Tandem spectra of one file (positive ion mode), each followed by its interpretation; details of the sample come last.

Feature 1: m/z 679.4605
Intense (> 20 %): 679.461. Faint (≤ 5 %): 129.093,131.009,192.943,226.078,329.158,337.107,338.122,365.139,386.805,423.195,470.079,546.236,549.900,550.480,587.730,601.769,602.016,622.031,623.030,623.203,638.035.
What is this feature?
Tentative composition C33H68NaO12+. This ion alone may not settle the call. Elutes at 5.1 min.

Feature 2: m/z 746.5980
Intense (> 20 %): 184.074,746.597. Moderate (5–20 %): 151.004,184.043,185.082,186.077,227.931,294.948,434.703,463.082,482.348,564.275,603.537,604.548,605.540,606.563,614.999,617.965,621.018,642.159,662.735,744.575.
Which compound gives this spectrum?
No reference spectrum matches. Ranked ion formulas (unconfirmed): C45H80NO7+ (59% of fragment height). Elutes at 5.4 min.

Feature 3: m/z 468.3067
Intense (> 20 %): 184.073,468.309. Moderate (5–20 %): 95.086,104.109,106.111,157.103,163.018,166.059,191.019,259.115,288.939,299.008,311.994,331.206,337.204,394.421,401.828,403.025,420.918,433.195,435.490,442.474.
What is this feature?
Tentative composition C22H47NO7P+. Elutes at 5.4 min.

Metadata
Organism or sample type: Homo sapiens
Mass spectrometer: impact
Sample metadata: material: feces; clinical group: healthy; method: C18 reverse phase, ESI positive, Maxis Impact HD; time: day 18; extract: ethanol-water (9:1)
Dataset: Malawi Legume Study
Keywords: Stool, metabolomics
